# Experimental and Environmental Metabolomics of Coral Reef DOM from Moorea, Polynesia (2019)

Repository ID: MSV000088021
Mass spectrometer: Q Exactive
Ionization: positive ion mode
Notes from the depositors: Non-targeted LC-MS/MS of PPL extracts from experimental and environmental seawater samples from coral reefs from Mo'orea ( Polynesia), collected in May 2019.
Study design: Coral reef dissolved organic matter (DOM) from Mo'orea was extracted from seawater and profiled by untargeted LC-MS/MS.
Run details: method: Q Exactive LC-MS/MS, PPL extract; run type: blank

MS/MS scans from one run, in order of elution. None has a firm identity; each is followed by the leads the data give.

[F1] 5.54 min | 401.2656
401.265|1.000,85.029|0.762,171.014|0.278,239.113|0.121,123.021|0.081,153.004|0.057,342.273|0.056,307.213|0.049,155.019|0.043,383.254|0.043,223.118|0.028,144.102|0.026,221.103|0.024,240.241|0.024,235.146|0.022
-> Ion formula probably C20H37N2O6+.
Assigned peaks: 401.265: C20H37N2O6+ (precursor); 383.254: C20H35N2O5+; 307.213: C15H31O6+; 85.029: C4H5O2+

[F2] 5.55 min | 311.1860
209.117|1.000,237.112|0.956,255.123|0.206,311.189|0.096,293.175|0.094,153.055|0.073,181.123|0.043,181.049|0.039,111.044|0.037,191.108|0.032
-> Ion formula probably C17H27O5+.
Assigned peaks: 311.189: C17H27O5+ (precursor); 293.175: C17H25O4+; 255.123: C13H19O5+; 237.112: C13H17O4+; 209.117: C12H17O3+; 181.123: C11H17O2+; 153.055: C8H9O3+

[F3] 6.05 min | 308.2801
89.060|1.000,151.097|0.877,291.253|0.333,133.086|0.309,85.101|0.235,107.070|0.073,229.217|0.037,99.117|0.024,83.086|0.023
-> Tentatively 2-[2-(2-decoxyethoxy)ethoxy]ethanol, CCCCCCCCCCOCCOCCOCCO or a related isomer (C16H34O4, [M+NH4]+). Likely class: Organooxygen compounds.
Structure candidates for C16H34O4 [M+NH4]+, most likely first: 2-[2-(2-decoxyethoxy)ethoxy]ethanol, CCCCCCCCCCOCCOCCOCCO 0.56; 2-[2-[2-(8-methylnonoxy)ethoxy]ethoxy]ethanol, CC(C)CCCCCCCOCCOCCOCCO 0.11; other 0.33
Assigned peaks: 291.253: C16H35O4+; 151.097: C6H15O4+; 107.070: C4H11O3+; 85.101: C6H13+

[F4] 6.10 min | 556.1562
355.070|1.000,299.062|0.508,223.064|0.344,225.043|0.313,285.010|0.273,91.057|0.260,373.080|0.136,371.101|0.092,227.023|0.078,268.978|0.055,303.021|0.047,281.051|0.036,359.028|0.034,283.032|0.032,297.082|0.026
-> Reads as siloxane background ion.

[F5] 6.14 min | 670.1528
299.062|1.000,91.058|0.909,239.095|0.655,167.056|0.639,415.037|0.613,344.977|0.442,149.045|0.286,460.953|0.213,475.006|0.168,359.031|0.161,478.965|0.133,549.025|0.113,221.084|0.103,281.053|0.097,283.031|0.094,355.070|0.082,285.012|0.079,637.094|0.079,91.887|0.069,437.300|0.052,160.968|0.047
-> Reads as siloxane background ion.

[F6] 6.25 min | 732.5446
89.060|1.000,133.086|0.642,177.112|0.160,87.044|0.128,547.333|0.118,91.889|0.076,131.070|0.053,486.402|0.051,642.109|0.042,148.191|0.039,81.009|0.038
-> Tentatively CCCCCCCCCCCCOCCOCCOCCOCCOCCOCCOCCOCCOCCOCCOCCOCCO or a related isomer (C36H74O13, [M+NH4]+). Likely class: Organooxygen compounds.
Structure candidates for C36H74O13 [M+NH4]+, most likely first: CCCCCCCCCCCCOCCOCCOCCOCCOCCOCCOCCOCCOCCOCCOCCOCCO 0.58; CCCCCCCCCCCCC(O)COCCOCCOCCOCCOCCOCCOCCOCCOCCOCCOCCO 0.03; other 0.39
Assigned peaks: 547.333: C24H51O13+; 177.112: C8H17O4+; 133.086: C6H13O3+; 131.070: C6H11O3+; 89.060: C4H9O2+; 87.044: C4H7O2+

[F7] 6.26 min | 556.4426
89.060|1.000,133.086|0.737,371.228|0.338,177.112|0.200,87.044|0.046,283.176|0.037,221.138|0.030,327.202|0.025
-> Likely Octaethylene glycol monododecyl ether, CCCCCCCCCCCCOCCOCCOCCOCCOCCOCCOCCOCCO or a close isomer (C28H58O9, [M+NH4]+). Likely class: Organooxygen compounds.
Structure candidates for C28H58O9 [M+NH4]+, most likely first: Octaethylene glycol monododecyl ether, CCCCCCCCCCCCOCCOCCOCCOCCOCCOCCOCCOCCO 0.75; other 0.25
Assigned peaks: 371.228: C16H35O9+; 177.112: C8H17O4+; 133.086: C6H13O3+; 89.060: C4H9O2+; 87.044: C4H7O2+

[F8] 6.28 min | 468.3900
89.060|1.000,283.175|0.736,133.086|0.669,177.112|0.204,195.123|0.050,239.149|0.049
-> Ion C24H54NO7+, likely [M+NH4]+ of C24H50O7; structure open. Likely class: Organooxygen compounds.
Structure candidates for C24H50O7 [M+NH4]+, most likely first: Hexaethylene glycol monododecyl ether, CCCCCCCCCCCCOCCOCCOCCOCCOCCOCCO 0.38; CCCCCCCCCCC(C)OCCOCCOCCOCCOCCOCCO (in silico) 0.05; other 0.57
Assigned peaks: 283.175: C12H27O7+; 239.149: C10H23O6+; 195.123: C8H19O5+

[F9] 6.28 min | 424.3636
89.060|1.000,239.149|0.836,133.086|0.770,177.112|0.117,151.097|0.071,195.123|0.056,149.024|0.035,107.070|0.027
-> Likely Laureth-5, CCCCCCCCCCCCOCCOCCOCCOCCOCCO or a close isomer (C22H46O6, [M+NH4]+). Likely class: Organooxygen compounds.
Structure candidates for C22H46O6 [M+NH4]+, most likely first: Laureth-5, CCCCCCCCCCCCOCCOCCOCCOCCOCCO 0.49; CCCCCCCCCCC(C)OCCOCCOCCOCCOCCO 0.17; CCCCCCCCCC(CC)OCCOCCOCCOCCOCCO 0.09; CCCCCCCC(CCCC)OCCOCCOCCOCCOCCO 0.04; other 0.21
Assigned peaks: 239.149: C10H23O6+; 195.123: C8H19O5+; 151.097: C6H15O4+

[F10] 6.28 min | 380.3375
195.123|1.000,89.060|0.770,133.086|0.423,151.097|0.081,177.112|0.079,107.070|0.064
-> Tentatively 3,6,9,12-Tetraoxatetracosan-1-ol, CCCCCCCCCCCCOCCOCCOCCOCCO or a related isomer (C20H42O5, [M+NH4]+). Likely class: Organooxygen compounds.
Structure candidates for C20H42O5 [M+NH4]+, most likely first: 3,6,9,12-Tetraoxatetracosan-1-ol, CCCCCCCCCCCCOCCOCCOCCOCCO 0.69; 2-[2-[2-(2-dodecan-2-yloxyethoxy)ethoxy]ethoxy]ethanol, CCCCCCCCCCC(C)OCCOCCOCCOCCO 0.09; 2-[2-[2-(2-dodecan-3-yloxyethoxy)ethoxy]ethoxy]ethanol, CCCCCCCCCC(CC)OCCOCCOCCOCCO 0.06; other 0.16
Assigned peaks: 195.123: C8H19O5+; 151.097: C6H15O4+; 107.070: C4H11O3+

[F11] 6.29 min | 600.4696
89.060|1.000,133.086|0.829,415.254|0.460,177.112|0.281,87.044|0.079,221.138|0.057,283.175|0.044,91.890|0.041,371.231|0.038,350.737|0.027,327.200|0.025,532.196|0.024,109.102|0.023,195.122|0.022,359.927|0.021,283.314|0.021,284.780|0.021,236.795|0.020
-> Likely Polidocanol, CCCCCCCCCCCCOCCOCCOCCOCCOCCOCCOCCOCCOCCO or a close isomer (C30H62O10, [M+NH4]+). Likely class: Organooxygen compounds.
Structure candidates for C30H62O10 [M+NH4]+, most likely first: Polidocanol, CCCCCCCCCCCCOCCOCCOCCOCCOCCOCCOCCOCCOCCO 0.72; other 0.28
Assigned peaks: 415.254: C18H39O10+; 283.175: C12H27O7+; 221.138: C10H21O5+; 177.112: C8H17O4+; 133.086: C6H13O3+; 89.060: C4H9O2+; 87.044: C4H7O2+

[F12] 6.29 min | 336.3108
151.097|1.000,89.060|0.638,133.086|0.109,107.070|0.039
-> Likely Triethylene Glycol Monododecyl Ether, CCCCCCCCCCCCOCCOCCOCCO or a close isomer (C18H38O4, [M+NH4]+). Likely class: Organooxygen compounds.
Structure candidates for C18H38O4 [M+NH4]+, most likely first: Triethylene Glycol Monododecyl Ether, CCCCCCCCCCCCOCCOCCOCCO 0.77; 2-[2-(2-dodecan-2-yloxyethoxy)ethoxy]ethanol, CCCCCCCCCCC(C)OCCOCCOCCO 0.05; 2-[2-(2-dodecan-3-yloxyethoxy)ethoxy]ethanol, CCCCCCCCCC(CC)OCCOCCOCCO 0.04; other 0.14
Assigned peaks: 151.097: C6H15O4+

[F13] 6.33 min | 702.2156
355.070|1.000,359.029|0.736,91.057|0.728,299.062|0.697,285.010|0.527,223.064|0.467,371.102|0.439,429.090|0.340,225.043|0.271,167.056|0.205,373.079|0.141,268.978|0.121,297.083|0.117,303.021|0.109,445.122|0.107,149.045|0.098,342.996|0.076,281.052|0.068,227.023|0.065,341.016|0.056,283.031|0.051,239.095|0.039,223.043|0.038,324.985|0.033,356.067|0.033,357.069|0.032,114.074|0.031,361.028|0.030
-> Reads as siloxane background ion.

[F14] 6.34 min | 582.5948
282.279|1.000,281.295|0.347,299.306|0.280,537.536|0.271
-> Tentatively N-[2-(hexadecanoylamino)ethyl]octadecanamide, CCCCCCCCCCCCCCCCCC(=O)NCCNC(=O)CCCCCCCCCCCCCCC or a related isomer (C36H72N2O2, [M+NH4]+).
Structure candidates for C36H72N2O2 [M+NH4]+, most likely first: N-[2-(hexadecanoylamino)ethyl]octadecanamide, CCCCCCCCCCCCCCCCCC(=O)NCCNC(=O)CCCCCCCCCCCCCCC 0.65; other 0.35
Assigned peaks: 537.536: C34H69N2O2+; 299.306: C18H39N2O+; 282.279: C18H36NO+; 281.295: C18H37N2+

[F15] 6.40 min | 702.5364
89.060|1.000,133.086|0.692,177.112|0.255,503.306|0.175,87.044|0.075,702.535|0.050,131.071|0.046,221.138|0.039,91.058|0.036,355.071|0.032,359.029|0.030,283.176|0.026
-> Ion C35H76NO12+, likely [M+NH4]+ of C35H72O12; structure open. Likely class: Organooxygen compounds.
Structure candidates for C35H72O12 [M+NH4]+, most likely first: CCCCCCCCCCCCCOCCOCCOCCOCCOCCOCCOCCOCCOCCOCCOCCO 0.46; CC(C)CCCCCCCCCCOCCOCCOCCOCCOCCOCCOCCOCCOCCOCCOCCO 0.04; other 0.50
Assigned peaks: 702.535: C35H76NO12+ (precursor); 503.306: C22H47O12+; 177.112: C8H17O4+; 133.086: C6H13O3+; 131.071: C6H11O3+; 89.060: C4H9O2+; 87.044: C4H7O2+

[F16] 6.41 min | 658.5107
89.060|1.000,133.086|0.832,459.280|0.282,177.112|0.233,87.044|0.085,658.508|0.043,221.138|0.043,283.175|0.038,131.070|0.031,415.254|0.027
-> Ion C33H72NO11+, likely [M+NH4]+ of C33H68O11; structure open. Likely class: Organooxygen compounds.
Structure candidates for C33H68O11 [M+NH4]+, most likely first: C13-Alcohol-10-ethoxylate, CCCCCCCCCCCCCOCCOCCOCCOCCOCCOCCOCCOCCOCCOCCO 0.23; CCCCCCCCCCCC(C)OCCOCCOCCOCCOCCOCCOCCOCCOCCOCCO 0.20; CC(C)CCCCCCCCCCOCCOCCOCCOCCOCCOCCOCCOCCOCCOCCO 0.05; other 0.52
Assigned peaks: 658.508: C33H72NO11+ (precursor); 459.280: C20H43O11+; 221.138: C10H21O5+; 177.112: C8H17O4+; 133.086: C6H13O3+; 89.060: C4H9O2+; 87.044: C4H7O2+

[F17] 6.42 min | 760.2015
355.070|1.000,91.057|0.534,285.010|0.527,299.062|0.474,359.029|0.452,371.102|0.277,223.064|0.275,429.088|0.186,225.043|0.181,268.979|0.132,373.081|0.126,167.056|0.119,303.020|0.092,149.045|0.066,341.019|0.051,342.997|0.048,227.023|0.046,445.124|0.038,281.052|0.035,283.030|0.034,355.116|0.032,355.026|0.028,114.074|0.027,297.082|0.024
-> Reads as siloxane background ion.

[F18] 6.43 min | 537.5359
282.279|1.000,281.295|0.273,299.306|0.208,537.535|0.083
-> Likely N-[2-(hexadecanoylamino)ethyl]hexadecanamide, CCCCCCCCCCCCCCCC(=O)NCCNC(=O)CCCCCCCCCCCCCCC or a close isomer (C34H68N2O2, [M+H]+). Likely class: Fatty Acyls.
Structure candidates for C34H68N2O2 [M+H]+, most likely first: N-[2-(hexadecanoylamino)ethyl]hexadecanamide, CCCCCCCCCCCCCCCC(=O)NCCNC(=O)CCCCCCCCCCCCCCC 0.73; 2-hexyl-N-[2-(2-hexyldecanoylamino)ethyl]decanamide, CCCCCCCCC(CCCCCC)C(=O)NCCNC(=O)C(CCCCCC)CCCCCCCC 0.04; other 0.23
Assigned peaks: 537.535: C34H69N2O2+ (precursor); 299.306: C18H39N2O+; 282.279: C18H36NO+; 281.295: C18H37N2+

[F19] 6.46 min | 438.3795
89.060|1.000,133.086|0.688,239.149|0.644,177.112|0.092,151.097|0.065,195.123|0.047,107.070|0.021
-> Ion C23H52NO6+, likely [M+NH4]+ of C23H48O6; structure open. Likely class: Organooxygen compounds.
Structure candidates for C23H48O6 [M+NH4]+, most likely first: 2-[2-[2-[2-(2-tridecoxyethoxy)ethoxy]ethoxy]ethoxy]ethanol, CCCCCCCCCCCCCOCCOCCOCCOCCOCCO 0.20; CCCCCCCCCCCC(C)OCCOCCOCCOCCOCCO (in silico) 0.11; other 0.69
Assigned peaks: 239.149: C10H23O6+; 195.123: C8H19O5+; 151.097: C6H15O4+
